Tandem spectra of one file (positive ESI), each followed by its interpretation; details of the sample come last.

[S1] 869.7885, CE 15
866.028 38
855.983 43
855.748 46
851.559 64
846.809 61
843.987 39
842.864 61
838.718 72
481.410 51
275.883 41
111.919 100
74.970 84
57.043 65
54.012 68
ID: Unknown. The spectrum may be mixed. It comes off at 607 s.

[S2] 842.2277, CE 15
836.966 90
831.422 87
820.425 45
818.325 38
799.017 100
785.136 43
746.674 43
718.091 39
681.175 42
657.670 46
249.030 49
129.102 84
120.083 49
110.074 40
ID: No annotation. The spectrum may be mixed. It comes off at 607 s.

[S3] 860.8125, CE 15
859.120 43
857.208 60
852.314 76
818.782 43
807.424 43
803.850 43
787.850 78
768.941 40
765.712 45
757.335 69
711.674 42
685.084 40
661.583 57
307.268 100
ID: Not annotated. The spectrum may be mixed. It comes off at 610 s.

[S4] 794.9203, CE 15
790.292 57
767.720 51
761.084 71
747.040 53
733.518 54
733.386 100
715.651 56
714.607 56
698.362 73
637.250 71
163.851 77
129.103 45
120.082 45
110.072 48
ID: Unknown. The spectrum may be mixed. It comes off at 613 s.

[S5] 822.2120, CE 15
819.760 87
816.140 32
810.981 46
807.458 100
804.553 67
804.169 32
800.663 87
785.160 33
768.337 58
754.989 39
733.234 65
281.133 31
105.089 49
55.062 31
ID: Unassigned. The spectrum may be mixed. It comes off at 621 s.

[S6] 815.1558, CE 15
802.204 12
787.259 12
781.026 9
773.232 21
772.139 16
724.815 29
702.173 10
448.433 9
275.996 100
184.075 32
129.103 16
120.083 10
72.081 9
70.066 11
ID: No confident match or formula. The spectrum may be mixed. It comes off at 631 s.

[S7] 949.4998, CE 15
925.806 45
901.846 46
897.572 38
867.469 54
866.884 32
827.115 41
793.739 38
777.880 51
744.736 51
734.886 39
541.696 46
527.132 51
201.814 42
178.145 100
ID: No confident match or formula. The spectrum may be mixed. It comes off at 631 s.

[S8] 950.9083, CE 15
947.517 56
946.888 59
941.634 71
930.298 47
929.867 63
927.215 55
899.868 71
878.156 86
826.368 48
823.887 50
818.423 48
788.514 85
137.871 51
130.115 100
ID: Ion formula probably C60H120NO6+. Some main peaks are unassigned, so the spectrum may be mixed. The spectrum may be mixed. It comes off at 636 s.

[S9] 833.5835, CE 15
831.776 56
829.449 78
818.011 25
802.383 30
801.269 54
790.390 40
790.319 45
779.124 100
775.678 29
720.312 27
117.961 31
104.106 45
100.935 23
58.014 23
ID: Unknown. The spectrum may be mixed. It comes off at 642 s.

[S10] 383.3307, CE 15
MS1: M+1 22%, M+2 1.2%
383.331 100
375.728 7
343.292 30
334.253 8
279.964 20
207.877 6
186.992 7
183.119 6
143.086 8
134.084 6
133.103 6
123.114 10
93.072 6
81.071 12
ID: Ion formula probably C27H43O+. A better scan would help confirm this. It comes off at 708 s.

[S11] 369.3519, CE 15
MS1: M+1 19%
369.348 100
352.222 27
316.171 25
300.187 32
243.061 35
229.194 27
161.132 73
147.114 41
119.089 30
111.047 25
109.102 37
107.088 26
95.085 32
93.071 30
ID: Ion formula probably C27H45+. A better scan would help confirm this. It comes off at 757 s.

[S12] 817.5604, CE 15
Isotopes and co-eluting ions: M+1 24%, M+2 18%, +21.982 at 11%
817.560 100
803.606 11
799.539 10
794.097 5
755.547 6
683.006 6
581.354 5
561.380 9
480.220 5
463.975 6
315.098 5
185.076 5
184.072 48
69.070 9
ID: Not annotated. It comes off at 764 s.

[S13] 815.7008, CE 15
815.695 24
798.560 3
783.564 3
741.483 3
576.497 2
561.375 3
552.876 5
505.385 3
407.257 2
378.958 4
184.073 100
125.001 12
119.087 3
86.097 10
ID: Likely the lipid SM 42:1;O2 (C47H95N2O6P, [M+H]+). The spectrum may be mixed. It comes off at 771 s.
Peak formulas, by exact mass: 86.097 C5H12N+ | 125.001 C2H6O4P+ | 815.695 C47H96N2O6P+ (precursor)

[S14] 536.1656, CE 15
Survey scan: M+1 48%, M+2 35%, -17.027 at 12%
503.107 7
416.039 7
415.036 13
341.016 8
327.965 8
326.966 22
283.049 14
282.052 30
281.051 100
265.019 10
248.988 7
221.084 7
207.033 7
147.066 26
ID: Reads as siloxane background ion. It comes off at 802 s.

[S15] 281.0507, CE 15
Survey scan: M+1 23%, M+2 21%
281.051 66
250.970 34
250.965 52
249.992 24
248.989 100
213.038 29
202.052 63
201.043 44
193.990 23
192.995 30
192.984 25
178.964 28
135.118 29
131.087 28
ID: Not annotated. It comes off at 851 s.

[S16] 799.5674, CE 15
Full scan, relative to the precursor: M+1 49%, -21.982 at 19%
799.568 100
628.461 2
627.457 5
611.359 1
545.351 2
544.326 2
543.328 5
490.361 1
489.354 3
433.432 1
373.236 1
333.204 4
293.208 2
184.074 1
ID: Not annotated. It comes off at 864 s.

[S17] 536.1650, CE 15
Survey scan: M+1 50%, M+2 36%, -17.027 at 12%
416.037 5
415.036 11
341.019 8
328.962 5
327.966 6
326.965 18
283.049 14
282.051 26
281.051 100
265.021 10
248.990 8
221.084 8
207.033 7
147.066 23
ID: Reads as siloxane background ion. It comes off at 864 s.

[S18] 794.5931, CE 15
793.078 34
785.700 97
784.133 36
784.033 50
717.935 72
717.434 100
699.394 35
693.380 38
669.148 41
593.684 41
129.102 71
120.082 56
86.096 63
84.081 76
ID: Reads as multiply charged ion. This ion alone may not settle the call. The spectrum may be mixed. It comes off at 878 s.

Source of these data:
MS platform: Waters SYNAPT G2-S
